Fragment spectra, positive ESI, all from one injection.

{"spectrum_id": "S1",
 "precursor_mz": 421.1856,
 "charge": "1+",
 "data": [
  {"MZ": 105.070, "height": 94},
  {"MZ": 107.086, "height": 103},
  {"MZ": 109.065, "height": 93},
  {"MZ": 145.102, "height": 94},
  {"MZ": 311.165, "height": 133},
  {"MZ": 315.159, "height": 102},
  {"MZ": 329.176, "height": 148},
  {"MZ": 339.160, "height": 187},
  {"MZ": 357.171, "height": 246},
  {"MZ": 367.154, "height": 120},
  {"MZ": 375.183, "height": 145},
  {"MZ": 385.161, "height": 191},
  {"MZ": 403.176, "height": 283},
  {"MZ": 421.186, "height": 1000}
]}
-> Small ions: 109.065 C7H9O+, 107.086 C8H11+, 105.070 C8H9+. tR 376 s.

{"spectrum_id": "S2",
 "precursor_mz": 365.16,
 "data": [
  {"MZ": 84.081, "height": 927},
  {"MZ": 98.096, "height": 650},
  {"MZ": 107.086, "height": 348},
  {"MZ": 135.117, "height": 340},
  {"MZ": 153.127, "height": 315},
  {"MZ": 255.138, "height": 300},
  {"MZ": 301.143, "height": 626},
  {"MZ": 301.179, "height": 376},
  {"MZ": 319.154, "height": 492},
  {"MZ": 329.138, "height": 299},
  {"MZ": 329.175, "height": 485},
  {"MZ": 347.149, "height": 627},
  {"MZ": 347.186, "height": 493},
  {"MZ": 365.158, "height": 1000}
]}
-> Small ions: 153.127 C10H17O+, 135.117 C10H15+, 107.086 C8H11+, 98.096 C6H12N+, 84.081 C5H10N+. Often a marker: 84.081 (lysine or pipecolate immonium); isomers are possible. tR 375 s.

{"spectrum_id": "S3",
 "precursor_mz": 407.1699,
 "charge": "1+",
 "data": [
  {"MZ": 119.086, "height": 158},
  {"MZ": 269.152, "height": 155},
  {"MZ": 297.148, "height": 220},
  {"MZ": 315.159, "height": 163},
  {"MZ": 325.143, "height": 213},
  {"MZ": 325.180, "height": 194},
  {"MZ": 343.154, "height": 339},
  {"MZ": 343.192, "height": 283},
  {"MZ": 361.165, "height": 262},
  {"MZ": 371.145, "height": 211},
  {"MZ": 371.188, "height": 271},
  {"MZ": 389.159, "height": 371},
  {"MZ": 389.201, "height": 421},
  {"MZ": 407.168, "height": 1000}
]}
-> Small ions: 119.086 C9H11+. tR 378 s.

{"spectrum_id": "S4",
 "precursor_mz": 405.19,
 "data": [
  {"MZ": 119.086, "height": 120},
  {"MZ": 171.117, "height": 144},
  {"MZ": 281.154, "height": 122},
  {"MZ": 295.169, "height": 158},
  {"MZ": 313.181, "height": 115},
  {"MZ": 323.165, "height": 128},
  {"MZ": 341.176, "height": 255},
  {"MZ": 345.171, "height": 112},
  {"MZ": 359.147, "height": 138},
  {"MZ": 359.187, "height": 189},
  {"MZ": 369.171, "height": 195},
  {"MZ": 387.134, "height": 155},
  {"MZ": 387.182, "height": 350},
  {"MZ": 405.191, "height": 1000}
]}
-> Small ions: 171.117 C13H15+, 119.086 C9H11+. tR 372 s.

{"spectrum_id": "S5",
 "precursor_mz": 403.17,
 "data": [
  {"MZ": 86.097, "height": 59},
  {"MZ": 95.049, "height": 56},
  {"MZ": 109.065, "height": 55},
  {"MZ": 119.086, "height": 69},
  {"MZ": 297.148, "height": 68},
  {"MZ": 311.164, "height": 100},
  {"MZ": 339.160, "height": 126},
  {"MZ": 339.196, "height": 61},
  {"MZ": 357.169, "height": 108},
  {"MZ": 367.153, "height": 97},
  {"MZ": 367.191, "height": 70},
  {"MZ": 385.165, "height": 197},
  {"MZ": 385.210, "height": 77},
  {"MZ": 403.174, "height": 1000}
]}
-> Likely calcium adduct ion: CaC17H33NO5S+. Confidence 0.54. tR 372 s.

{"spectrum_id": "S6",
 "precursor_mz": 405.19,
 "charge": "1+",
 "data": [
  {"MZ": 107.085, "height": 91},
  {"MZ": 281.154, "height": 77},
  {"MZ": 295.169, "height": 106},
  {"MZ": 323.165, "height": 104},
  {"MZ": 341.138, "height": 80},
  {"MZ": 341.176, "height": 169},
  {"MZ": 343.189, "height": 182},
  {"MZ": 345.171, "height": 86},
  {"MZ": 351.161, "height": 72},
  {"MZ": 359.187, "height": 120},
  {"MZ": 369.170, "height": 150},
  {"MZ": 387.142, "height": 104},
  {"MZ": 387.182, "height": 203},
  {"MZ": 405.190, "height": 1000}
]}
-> Small ions: 107.085 C8H11+. tR 380 s.

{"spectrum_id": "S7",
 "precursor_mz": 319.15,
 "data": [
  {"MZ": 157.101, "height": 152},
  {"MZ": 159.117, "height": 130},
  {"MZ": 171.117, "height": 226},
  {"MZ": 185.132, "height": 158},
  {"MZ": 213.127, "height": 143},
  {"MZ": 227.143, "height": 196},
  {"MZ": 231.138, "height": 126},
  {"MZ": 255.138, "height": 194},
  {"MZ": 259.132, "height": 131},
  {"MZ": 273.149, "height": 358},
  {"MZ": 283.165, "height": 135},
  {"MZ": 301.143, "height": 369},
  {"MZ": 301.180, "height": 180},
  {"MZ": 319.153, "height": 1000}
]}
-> Small ions: 159.117 C12H15+. tR 381 s.

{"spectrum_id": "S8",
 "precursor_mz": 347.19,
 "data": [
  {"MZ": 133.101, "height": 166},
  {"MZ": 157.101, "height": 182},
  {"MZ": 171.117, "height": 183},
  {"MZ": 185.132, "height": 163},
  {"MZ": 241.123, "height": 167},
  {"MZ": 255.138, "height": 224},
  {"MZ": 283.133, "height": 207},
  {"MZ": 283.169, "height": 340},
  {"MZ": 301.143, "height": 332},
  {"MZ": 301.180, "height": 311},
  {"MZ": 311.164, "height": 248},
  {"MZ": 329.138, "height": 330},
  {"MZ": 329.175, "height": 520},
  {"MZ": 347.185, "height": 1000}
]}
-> Small ions: 171.117 C13H15+, 133.101 C10H13+. tR 379 s.

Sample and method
Source given for the study: environmental samples
MS platform: Q Exactive
Material: seawater dissolved organic matter
Extract: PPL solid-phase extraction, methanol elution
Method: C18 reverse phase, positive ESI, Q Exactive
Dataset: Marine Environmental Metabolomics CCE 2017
Tags: Metabolomics, Dissolved Organic Matter, DOM, Environmental Metabolomics
